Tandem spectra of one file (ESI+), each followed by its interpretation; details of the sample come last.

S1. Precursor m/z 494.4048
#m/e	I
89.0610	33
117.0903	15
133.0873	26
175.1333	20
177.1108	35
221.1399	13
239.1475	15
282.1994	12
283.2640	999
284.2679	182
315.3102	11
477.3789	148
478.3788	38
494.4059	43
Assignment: The ion is C26H56NO7+. Some main peaks are unassigned, so the spectrum may be mixed. Retention time: 7.7 min.

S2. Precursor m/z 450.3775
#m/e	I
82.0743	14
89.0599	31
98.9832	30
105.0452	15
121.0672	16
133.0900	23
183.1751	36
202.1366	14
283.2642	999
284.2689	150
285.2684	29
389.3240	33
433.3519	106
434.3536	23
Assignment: The ion is C24H52NO6+. Some main peaks are unassigned, so the spectrum may be mixed. Retention time: 7.7 min.

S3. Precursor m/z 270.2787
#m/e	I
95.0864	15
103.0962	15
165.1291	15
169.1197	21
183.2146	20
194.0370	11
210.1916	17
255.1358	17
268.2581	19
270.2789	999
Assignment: The ion is C17H36NO+. This scan alone may not settle the call. Retention time: 7.7 min.

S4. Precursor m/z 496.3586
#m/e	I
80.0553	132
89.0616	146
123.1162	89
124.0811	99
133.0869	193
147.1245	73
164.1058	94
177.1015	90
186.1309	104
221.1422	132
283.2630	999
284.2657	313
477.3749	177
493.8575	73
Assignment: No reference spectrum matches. Formula: undetermined. Low-mass fragments fit 147.1245 C5H15N4O+, 123.1162 C9H15+. Retention time: 7.7 min.

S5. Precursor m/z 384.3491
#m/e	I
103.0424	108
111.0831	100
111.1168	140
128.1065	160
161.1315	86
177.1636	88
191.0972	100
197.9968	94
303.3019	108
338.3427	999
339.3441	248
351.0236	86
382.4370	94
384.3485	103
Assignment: The ion is C23H46NO3+. This scan alone may not settle the call. (p = 0.96). Retention time: 7.7 min.
Annotated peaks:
  m/z 111.1168 C8H15+
  m/z 128.1065 C7H14NO+
  m/z 161.1315 C12H17+
  m/z 177.1636 C13H21+
  m/z 338.3427 C22H44NO+
  m/z 384.3485 C23H46NO3+ precursor

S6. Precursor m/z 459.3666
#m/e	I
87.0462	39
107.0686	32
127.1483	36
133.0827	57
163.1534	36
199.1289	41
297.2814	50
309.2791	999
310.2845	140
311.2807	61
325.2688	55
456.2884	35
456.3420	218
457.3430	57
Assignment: Likely formula C26H50O6 ([M+H]+, ion C26H51O6+). Likely class: Fatty Acyls. (p = 0.80). Retention time: 7.7 min.
Annotated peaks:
  m/z 309.2791 C20H37O2+

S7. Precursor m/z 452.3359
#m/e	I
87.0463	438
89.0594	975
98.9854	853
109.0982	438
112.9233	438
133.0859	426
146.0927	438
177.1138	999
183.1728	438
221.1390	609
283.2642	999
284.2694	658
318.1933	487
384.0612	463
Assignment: Ion formula probably C26H46NO5+. Retention time: 7.7 min.

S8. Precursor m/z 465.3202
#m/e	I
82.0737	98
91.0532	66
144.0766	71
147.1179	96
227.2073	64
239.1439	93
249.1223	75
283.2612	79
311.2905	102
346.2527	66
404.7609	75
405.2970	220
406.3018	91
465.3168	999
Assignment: Ion formula probably C27H45O6+. This scan alone may not settle the call. Retention time: 7.7 min.

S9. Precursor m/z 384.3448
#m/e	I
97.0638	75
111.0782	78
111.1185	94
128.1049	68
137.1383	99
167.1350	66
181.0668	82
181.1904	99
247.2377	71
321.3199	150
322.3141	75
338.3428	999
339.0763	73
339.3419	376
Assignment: Likely formula C23H45NO3 ([M+H]+, ion C23H46NO3+). This scan alone may not settle the call. (p = 0.74). Retention time: 7.7 min.
Annotated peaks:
  m/z 97.0638 C6H9O+
  m/z 338.3428 C22H44NO+

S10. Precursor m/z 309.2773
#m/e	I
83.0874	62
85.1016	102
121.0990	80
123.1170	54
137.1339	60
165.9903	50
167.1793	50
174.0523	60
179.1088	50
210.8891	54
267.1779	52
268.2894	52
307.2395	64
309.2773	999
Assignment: The ion is C20H37O2+. This scan alone may not settle the call. Retention time: 7.7 min.

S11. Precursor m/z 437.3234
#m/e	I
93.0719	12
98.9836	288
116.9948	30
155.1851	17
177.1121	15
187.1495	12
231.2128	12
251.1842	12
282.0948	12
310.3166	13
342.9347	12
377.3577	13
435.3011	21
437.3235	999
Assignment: Ion formula probably C24H46NaO5+. Another ion of the same compound would help confirm this. (p = 0.59). Retention time: 7.8 min.
Annotated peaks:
  m/z 251.1842 C12H27O5+
  m/z 437.3235 C24H46NaO5+ precursor

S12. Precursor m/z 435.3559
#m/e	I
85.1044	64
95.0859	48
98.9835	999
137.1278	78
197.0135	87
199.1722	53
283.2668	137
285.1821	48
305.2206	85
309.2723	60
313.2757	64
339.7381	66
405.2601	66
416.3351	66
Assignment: [M+Na]+ of C24H48N2O3; a weak lead is 2-amino-6-(octadecanoylamino)hexanoic acid, CCCCCCCCCCCCCCCCCC(=O)NCCCCC(N)C(=O)O or something close to it. This scan alone may not settle the call. (p = 0.60). Retention time: 7.8 min.
Chance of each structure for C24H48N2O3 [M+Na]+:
  2-amino-6-(octadecanoylamino)hexanoic acid, CCCCCCCCCCCCCCCCCC(=O)NCCCCC(N)C(=O)O (60%)
  not listed (40%)
Annotated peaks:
  m/z 95.0859 C7H11+
  m/z 305.2206 C16H30N2NaO2+

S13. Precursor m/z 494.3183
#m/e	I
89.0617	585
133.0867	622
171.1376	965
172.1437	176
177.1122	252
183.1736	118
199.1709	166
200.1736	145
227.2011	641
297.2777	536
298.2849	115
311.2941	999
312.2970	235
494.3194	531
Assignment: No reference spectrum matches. Formula: undetermined. Retention time: 7.9 min.

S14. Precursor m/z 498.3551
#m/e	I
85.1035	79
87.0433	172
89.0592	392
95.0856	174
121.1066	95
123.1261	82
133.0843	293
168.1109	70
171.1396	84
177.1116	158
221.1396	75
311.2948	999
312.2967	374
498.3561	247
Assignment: Ion formula probably C24H53NO7P+. This scan alone may not settle the call. (p = 0.68). Retention time: 7.9 min.
Chance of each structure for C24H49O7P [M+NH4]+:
  CCCCCCCCC=CCCCCCCCCOCCOCCOCCOP(=O)(O)O (24%)
  not listed (76%)
Annotated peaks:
  m/z 87.0433 C4H7O2+
  m/z 95.0856 C7H11+
  m/z 311.2948 C20H39O2+
  m/z 498.3561 C24H53NO7P+ precursor

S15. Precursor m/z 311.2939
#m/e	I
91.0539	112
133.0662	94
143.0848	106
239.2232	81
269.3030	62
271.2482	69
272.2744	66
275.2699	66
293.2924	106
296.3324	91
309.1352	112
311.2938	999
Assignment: Likely formula C20H38O2 ([M+H]+, ion C20H39O2+). Retention time: 7.9 min.

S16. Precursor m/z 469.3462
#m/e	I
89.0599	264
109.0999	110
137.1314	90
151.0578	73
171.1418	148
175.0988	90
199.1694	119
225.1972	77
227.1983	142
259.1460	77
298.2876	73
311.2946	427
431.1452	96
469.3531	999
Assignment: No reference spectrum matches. Formula: undetermined. Low-mass fragments fit 137.1314 C10H17+, 89.0599 C4H9O2+. Commonly read as 89.0599 (polyethylene glycol unit), though other structures fit. Retention time: 7.9 min.

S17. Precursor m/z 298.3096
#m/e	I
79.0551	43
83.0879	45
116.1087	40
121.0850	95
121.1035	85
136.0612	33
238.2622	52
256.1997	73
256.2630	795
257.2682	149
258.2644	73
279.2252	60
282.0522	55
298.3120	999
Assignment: Likely formula C19H39NO ([M+H]+, ion C19H40NO+). This scan alone may not settle the call. (p = 0.88). Retention time: 7.9 min.
Chance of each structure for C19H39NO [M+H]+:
  Hexadecanoic acid propylamide, CCCCCCCCCCCCCCCC(=O)NCCC (30%)
  Palmitoylisopropylamide, CCCCCCCCCCCCCCCC(=O)NC(C)C (4%)
  not listed (66%)
Annotated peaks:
  m/z 256.2630 C16H34NO+
  m/z 298.3120 C19H40NO+ precursor

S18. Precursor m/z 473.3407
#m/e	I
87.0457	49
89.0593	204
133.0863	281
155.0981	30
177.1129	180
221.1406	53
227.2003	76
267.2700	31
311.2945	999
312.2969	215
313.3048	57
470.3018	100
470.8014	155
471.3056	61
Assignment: Likely Phylloquinone, CC(=CCC1=C(C)C(=O)c2ccccc2C1=O)CCCC(C)CCCC(C)CCCC(C)C or a close isomer (C31H46O2, [M+Na]+). This scan alone may not settle the call. (p = 0.70). Retention time: 8.0 min.
Chance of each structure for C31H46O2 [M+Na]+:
  Phylloquinone, CC(=CCC1=C(C)C(=O)c2ccccc2C1=O)CCCC(C)CCCC(C)CCCC(C)C (36%)
  not listed (64%)
Annotated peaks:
  m/z 227.2003 C14H27O2+
  m/z 311.2945 C20H39O2+

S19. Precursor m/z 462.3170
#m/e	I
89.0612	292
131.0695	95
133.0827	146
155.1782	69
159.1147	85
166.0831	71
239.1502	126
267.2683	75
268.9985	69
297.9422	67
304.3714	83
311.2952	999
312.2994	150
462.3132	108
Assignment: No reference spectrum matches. Formula: undetermined. Low-mass fragments fit 155.1782 C11H23+. Retention time: 8.0 min.

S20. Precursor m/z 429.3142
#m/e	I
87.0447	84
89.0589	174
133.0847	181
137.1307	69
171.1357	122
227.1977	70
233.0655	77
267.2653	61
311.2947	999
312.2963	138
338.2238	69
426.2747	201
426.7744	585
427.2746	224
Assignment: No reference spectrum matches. Formula: undetermined. Low-mass fragments fit 89.0589 C4H9O2+, 87.0447 C4H7O2+. Commonly read as 89.0589 (polyethylene glycol unit), though other structures fit. Retention time: 8.0 min.

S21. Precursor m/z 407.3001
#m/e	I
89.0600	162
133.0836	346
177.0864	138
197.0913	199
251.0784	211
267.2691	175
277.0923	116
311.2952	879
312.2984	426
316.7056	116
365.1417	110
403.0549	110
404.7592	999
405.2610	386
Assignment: Ion formula probably C21H43O7+. This scan alone may not settle the call. Some main peaks are unassigned, so the spectrum may be mixed. Retention time: 8.0 min.

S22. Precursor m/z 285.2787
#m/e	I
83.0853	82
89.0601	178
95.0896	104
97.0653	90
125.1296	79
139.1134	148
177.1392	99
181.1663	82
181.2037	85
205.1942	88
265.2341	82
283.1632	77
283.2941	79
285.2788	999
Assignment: The ion is C18H37O2+. Retention time: 8.2 min.

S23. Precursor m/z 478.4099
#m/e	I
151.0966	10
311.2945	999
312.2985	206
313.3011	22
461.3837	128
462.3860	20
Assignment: The ion is C26H56NO6+. Some main peaks are unassigned, so the spectrum may be mixed. Retention time: 8.2 min.

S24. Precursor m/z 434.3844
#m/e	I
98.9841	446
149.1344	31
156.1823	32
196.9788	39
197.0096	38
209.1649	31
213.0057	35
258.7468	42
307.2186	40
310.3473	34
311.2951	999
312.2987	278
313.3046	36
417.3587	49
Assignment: The ion is C24H52NO5+. Some main peaks are unassigned, so the spectrum may be mixed. Retention time: 8.2 min.

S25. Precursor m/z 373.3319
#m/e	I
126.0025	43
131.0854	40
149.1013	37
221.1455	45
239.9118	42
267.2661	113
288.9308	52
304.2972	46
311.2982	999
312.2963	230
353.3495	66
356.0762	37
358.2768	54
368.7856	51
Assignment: The ion is C22H45O4+. This scan alone may not settle the call. Some main peaks are unassigned, so the spectrum may be mixed. Retention time: 8.3 min.

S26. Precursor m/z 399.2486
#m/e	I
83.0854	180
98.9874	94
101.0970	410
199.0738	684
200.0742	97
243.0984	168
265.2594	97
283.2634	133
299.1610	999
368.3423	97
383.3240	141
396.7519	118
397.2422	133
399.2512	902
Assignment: Likely Tri(butoxyethyl)phosphate, CCCCOCCOP(=O)(OCCOCCCC)OCCOCCCC (C18H39O7P, [M+H]+). This scan alone may not settle the call. (p = 0.89). Retention time: 8.3 min.
Chance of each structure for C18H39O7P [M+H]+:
  Tri(butoxyethyl)phosphate, CCCCOCCOP(=O)(OCCOCCCC)OCCOCCCC (89%)
  not listed (11%)
Annotated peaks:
  m/z 83.0854 C6H11+
  m/z 243.0984 C8H20O6P+
  m/z 299.1610 C12H28O6P+
  m/z 399.2512 C18H40O7P+ precursor

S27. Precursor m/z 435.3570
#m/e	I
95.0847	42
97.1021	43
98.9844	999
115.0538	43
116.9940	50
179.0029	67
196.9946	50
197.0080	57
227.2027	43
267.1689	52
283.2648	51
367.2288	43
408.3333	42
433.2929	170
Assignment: Tentatively Tris(2-ethylhexyl)phosphate, CCCCC(CC)COP(=O)(OCC(CC)CCCC)OCC(CC)CCCC (C24H51O4P, [M+H]+). Likely class: Organic phosphoric acids and derivatives. (p = 0.63). Retention time: 8.3 min.
Chance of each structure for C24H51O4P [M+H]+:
  Tris(2-ethylhexyl)phosphate, CCCCC(CC)COP(=O)(OCC(CC)CCCC)OCC(CC)CCCC (63%)
  dodecyl dihexyl phosphate, CCCCCCCCCCCCOP(=O)(OCCCCCC)OCCCCCC (8%)
  trioctyl phosphate, CCCCCCCCOP(=O)(OCCCCCCCC)OCCCCCCCC (6%)
  didodecyl hydrogen phosphate, CCCCCCCCCCCCOP(=O)(O)OCCCCCCCCCCCC (3%)
  not listed (20%)
Annotated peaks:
  m/z 95.0847 C7H11+
  m/z 98.9844 H4O4P+

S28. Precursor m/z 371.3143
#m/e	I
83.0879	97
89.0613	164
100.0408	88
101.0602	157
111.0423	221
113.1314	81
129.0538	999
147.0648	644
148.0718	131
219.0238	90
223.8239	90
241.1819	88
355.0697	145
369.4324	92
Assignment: The ion is C22H43O4+. This scan alone may not settle the call. (p = 0.96). Retention time: 8.4 min.
Annotated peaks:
  m/z 101.0602 C5H9O2+
  m/z 113.1314 C8H17+
  m/z 129.0538 C6H9O3+
  m/z 147.0648 C6H11O4+

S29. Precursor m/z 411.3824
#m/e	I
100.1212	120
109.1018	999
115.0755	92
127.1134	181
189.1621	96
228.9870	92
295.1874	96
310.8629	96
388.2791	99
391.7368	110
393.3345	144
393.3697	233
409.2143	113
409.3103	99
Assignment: Ion formula probably C26H51O3+. Likely class: Fatty Acyls. (p = 0.84). Retention time: 8.4 min.
Annotated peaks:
  m/z 109.1018 C8H13+
  m/z 115.0755 C6H11O2+
  m/z 393.3697 C26H49O2+

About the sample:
Sample origin: Homo sapiens
Mass spectrometer: maXis impact HD
Preparation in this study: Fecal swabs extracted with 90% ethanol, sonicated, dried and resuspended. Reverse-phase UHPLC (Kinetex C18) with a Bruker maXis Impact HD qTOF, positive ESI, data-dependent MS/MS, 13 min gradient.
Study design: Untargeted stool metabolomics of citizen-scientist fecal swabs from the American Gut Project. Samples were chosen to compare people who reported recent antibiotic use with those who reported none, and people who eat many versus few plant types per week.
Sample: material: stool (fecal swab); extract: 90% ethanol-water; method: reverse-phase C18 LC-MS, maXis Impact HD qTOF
Dataset: American Gut Phase 1 - Metabolomics
